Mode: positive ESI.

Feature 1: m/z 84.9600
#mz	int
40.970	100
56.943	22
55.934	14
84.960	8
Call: Likely inorganic or metal-containing ion.

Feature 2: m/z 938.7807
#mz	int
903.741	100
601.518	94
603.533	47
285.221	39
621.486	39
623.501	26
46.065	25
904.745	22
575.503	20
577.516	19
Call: Best ion formula, uncertain: C59H104NO7+.
Peaks:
- 903.741 C59H99O6+ loss of H2O + NH3
- 623.501 C41H67O4+
- 621.486 C41H65O4+
- 603.533 C39H71O4+
- 601.518 C39H69O4+
- 575.503 C37H67O4+
- 285.221 C20H29O+

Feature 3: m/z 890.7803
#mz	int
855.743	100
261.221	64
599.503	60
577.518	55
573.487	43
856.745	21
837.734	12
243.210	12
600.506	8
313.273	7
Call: Ion C55H104NO7+, likely [M+NH4]+ of C55H100O7; structure open. Likely class: Glycerolipids.
Peaks:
- 855.743 C55H99O6+ loss of H2O + NH3
- 837.734 C55H97O5+ loss of 2 H2O + NH3
- 577.518 C37H69O4+
- 573.487 C37H65O4+
- 313.273 C19H37O3+
- 261.221 C18H29O+
- 243.210 C18H27+

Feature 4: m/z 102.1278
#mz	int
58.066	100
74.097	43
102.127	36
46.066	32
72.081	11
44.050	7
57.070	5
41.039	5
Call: Likely Triethylamine, CCN(CC)CC (C6H15N, [M+H]+).
Ranked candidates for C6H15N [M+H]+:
- Triethylamine, CCN(CC)CC, p=0.80
- not listed, p=0.20
Peaks:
- 102.127 C6H16N+ precursor
- 74.097 C4H12N+ loss of C2H4
- 72.081 C4H10N+ loss of C2H6
- 58.066 C3H8N+ loss of C3H8
- 57.070 C4H9+ loss of C2H7N
- 46.066 C2H8N+ loss of C4H8
- 44.050 C2H6N+ loss of C4H10
- 41.039 C3H5+ loss of C3H11N

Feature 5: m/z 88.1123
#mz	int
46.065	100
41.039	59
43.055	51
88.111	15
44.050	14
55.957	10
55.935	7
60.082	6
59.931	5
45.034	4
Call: Ion C5H14N+, likely [M+H]+ of C5H13N; structure open. Likely class: Organonitrogen compounds.
Ranked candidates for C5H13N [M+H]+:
- N-ethylpropan-1-amine, CCCNCC, p=0.16
- N,N-dimethylpropan-1-amine, CCCN(C)C, p=0.08
- N-ethylpropan-2-amine, CCNC(C)C, p=0.04
- methanidyl-methyl-propan-2-ylazanium, [CH2-][NH+](C)C(C)C, p=0.03
- not listed, p=0.69
Peaks:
- 88.111 C5H14N+ precursor
- 46.065 C2H8N+ loss of C3H6
- 44.050 C2H6N+ loss of C3H8
- 43.055 C3H7+ loss of C2H7N
- 41.039 C3H5+ loss of C2H9N

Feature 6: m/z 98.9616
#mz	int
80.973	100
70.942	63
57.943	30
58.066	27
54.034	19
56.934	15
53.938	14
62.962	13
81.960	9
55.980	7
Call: Likely inorganic or metal-containing ion.

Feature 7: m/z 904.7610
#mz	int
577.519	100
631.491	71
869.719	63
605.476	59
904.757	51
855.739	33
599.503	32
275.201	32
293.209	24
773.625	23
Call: Best ion formula, uncertain: C55H102NO8+.
Peaks:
- 904.757 C55H102NO8+ precursor
- 869.719 C55H97O7+ loss of H2O + NH3
- 773.625 C48H85O7+
- 631.491 C39H67O6+
- 605.476 C37H65O6+
- 599.503 C39H67O4+
- 577.519 C37H69O4+
- 275.201 C18H27O2+

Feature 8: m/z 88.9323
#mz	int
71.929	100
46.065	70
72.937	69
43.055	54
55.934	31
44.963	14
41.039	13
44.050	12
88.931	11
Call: Reads as iron adduct ion (FeHO2+).

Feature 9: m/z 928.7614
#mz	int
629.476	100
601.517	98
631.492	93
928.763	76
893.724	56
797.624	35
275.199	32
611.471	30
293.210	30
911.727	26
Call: Best ion formula, uncertain: C57H102NO8+.
Peaks:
- 928.763 C57H102NO8+ precursor
- 893.724 C57H97O7+ loss of H2O + NH3
- 631.492 C39H67O6+
- 629.476 C39H65O6+
- 601.517 C39H69O4+
- 293.210 C18H29O3+

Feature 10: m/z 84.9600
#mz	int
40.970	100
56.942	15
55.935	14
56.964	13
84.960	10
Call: Likely inorganic or metal-containing ion.

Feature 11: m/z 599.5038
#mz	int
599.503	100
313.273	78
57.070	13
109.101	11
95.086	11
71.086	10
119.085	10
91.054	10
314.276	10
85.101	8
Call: Best ion formula, uncertain: C39H67O4+.
Peaks:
- 599.503 C39H67O4+ precursor
- 313.273 C19H37O3+
- 119.085 C9H11+
- 109.101 C8H13+
- 95.086 C7H11+
- 91.054 C7H7+
- 85.101 C6H13+
- 71.086 C5H11+
- 57.070 C4H9+

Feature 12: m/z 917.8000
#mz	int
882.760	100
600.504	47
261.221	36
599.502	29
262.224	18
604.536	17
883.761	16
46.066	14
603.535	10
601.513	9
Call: Precursor loses H2O + NH3 to 882.760. Small ions: 46.066 C2H8N+.

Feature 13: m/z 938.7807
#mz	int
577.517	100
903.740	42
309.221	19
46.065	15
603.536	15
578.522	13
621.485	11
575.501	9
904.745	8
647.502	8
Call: Best ion formula, uncertain: C57H105NNaO7+. Another ion of the same compound would help confirm this.
Peaks:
- 621.485 C39H66NaO4+
- 603.536 C39H71O4+
- 309.221 C22H29O+
- 46.065 C2H8N+

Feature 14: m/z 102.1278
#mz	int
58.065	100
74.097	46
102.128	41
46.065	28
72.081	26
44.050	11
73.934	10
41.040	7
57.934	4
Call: Likely Triethylamine, CCN(CC)CC (C6H15N, [M+H]+). Likely class: Organonitrogen compounds.
Ranked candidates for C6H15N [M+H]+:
- Triethylamine, CCN(CC)CC, p=0.80
- not listed, p=0.20
Peaks:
- 102.128 C6H16N+ precursor
- 74.097 C4H12N+ loss of C2H4
- 72.081 C4H10N+ loss of C2H6
- 58.065 C3H8N+ loss of C3H8
- 46.065 C2H8N+ loss of C4H8
- 44.050 C2H6N+ loss of C4H10

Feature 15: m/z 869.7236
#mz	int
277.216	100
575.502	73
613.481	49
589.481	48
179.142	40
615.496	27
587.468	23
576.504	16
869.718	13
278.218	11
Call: Best ion formula, uncertain: C55H97O7+.
Peaks:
- 869.718 C55H97O7+ precursor
- 615.496 C39H67O5+
- 613.481 C39H65O5+
- 589.481 C37H65O5+
- 587.468 C37H63O5+
- 575.502 C37H67O4+
- 277.216 C18H29O2+
- 179.142 C12H19O+

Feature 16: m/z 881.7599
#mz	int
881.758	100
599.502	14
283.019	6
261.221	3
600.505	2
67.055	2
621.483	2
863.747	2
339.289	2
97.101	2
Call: Ion C57H101O6+, likely [M+H]+ of C57H100O6; structure open.
Peaks:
- 881.758 C57H101O6+ precursor
- 863.747 C57H99O5+ loss of H2O
- 599.502 C39H67O4+
- 339.289 C21H39O3+
- 261.221 C18H29O+
- 97.101 C7H13+

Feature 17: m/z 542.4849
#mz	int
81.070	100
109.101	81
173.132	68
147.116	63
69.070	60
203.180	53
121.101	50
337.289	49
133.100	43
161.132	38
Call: Small ions: 173.132 C13H17+, 161.132 C12H17+, 147.116 C11H15+, 133.100 C10H13+, 121.101 C9H13+, 109.101 C8H13+, 81.070 C6H9+, 69.070 C5H9+.

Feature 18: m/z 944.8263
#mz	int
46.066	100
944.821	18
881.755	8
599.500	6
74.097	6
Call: Small ions: 74.097 C4H12N+, 46.066 C2H8N+.

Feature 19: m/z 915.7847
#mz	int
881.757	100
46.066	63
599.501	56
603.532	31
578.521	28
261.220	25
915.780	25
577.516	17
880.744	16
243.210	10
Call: Precursor loses H2O + NH3 to 880.744. Small ions: 46.066 C2H8N+.

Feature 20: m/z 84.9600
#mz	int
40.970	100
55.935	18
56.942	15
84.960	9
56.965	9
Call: Likely inorganic or metal-containing ion.

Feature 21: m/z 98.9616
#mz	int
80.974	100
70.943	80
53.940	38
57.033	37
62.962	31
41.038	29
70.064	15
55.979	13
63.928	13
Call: Likely inorganic or metal-containing ion.

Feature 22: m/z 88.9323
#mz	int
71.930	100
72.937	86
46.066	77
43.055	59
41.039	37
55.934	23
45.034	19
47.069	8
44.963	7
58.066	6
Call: Reads as iron adduct ion (FeHO2+).

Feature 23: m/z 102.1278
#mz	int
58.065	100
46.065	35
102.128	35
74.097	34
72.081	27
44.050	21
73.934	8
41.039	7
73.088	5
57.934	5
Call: Likely Triethylamine, CCN(CC)CC (C6H15N, [M+H]+). Likely class: Organonitrogen compounds.
Ranked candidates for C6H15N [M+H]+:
- Triethylamine, CCN(CC)CC, p=0.80
- not listed, p=0.20
Peaks:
- 102.128 C6H16N+ precursor
- 74.097 C4H12N+ loss of C2H4
- 72.081 C4H10N+ loss of C2H6
- 58.065 C3H8N+ loss of C3H8
- 46.065 C2H8N+ loss of C4H8
- 44.050 C2H6N+ loss of C4H10
- 41.039 C3H5+ loss of C3H11N

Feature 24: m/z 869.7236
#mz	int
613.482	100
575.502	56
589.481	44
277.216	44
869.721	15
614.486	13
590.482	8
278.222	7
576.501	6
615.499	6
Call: Best ion formula, uncertain: C55H97O7+.
Peaks:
- 869.721 C55H97O7+ precursor
- 615.499 C39H67O5+
- 613.482 C39H65O5+
- 589.481 C37H65O5+
- 575.502 C37H67O4+
- 277.216 C18H29O2+

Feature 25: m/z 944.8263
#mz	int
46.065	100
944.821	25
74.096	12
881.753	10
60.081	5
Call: Small ions: 74.096 C4H12N+, 60.081 C3H10N+, 46.065 C2H8N+.

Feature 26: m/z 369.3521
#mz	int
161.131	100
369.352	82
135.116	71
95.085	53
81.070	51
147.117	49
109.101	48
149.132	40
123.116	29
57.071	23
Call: Tentatively 5-beta-cholestan-3-beta,6-beta-diol, CC(C)CCCC(C)C1CCC2C3CC(O)C4CC(O)CCC4(C)C3CCC12C or a related isomer (C27H48O2, [M+H-2H2O]+). Likely class: Steroids and steroid derivatives.
Ranked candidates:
- Cholesterol, CC(C)CCCC(C)C1CCC2C3CC=C4CC(O)CCC4(C)C3CCC12C as [M+H-H2O]+, p=0.30
- 5-beta-cholestan-3-beta,6-beta-diol, CC(C)CCCC(C)C1CCC2C3CC(O)C4CC(O)CCC4(C)C3CCC12C as [M+H-2H2O]+, p=0.05
- not listed, p=0.65
Peaks:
- 369.352 C27H45+ precursor
- 161.131 C12H17+
- 149.132 C11H17+
- 147.117 C11H15+
- 135.116 C10H15+
- 123.116 C9H15+
- 109.101 C8H13+
- 95.085 C7H11+
- 81.070 C6H9+
- 57.071 C4H9+

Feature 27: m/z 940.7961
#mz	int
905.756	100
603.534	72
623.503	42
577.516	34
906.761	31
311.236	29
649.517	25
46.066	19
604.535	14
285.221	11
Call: Best ion formula, uncertain: C59H106NO7+.
Peaks:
- 905.756 C59H101O6+ loss of H2O + NH3
- 623.503 C41H67O4+
- 603.534 C39H71O4+
- 577.516 C37H69O4+
- 311.236 C22H31O+
- 285.221 C20H29O+

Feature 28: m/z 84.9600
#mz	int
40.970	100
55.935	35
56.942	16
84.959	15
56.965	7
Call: Likely inorganic or metal-containing ion.

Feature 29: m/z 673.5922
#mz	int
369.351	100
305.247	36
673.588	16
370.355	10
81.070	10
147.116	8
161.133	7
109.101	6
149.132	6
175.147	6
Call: Ion C45H78NaO2+, likely [M+Na]+ of C45H78O2; structure open. A better scan would help confirm this.
Peaks:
- 673.588 C45H78NaO2+ precursor
- 369.351 C27H45+
- 305.247 C20H33O2+
- 161.133 C12H17+
- 149.132 C11H17+
- 147.116 C11H15+
- 109.101 C8H13+
- 81.070 C6H9+

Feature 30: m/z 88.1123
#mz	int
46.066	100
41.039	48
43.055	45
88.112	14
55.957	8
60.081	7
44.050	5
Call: Ion C5H14N+, likely [M+H]+ of C5H13N; structure open. Likely class: Organonitrogen compounds.
Ranked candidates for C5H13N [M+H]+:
- N-ethylpropan-1-amine, CCCNCC, p=0.16
- N,N-dimethylpropan-1-amine, CCCN(C)C, p=0.08
- N-ethylpropan-2-amine, CCNC(C)C, p=0.04
- methanidyl-methyl-propan-2-ylazanium, [CH2-][NH+](C)C(C)C, p=0.03
- not listed, p=0.69
Peaks:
- 88.112 C5H14N+ precursor
- 60.081 C3H10N+ loss of C2H4
- 46.066 C2H8N+ loss of C3H6
- 44.050 C2H6N+ loss of C3H8
- 43.055 C3H7+ loss of C2H7N
- 41.039 C3H5+ loss of C2H9N

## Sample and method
Source: Homo sapiens
Mass spectrometer: 6545 Q-TOF LC/MS
Dose: 40 uL injection
Dataset: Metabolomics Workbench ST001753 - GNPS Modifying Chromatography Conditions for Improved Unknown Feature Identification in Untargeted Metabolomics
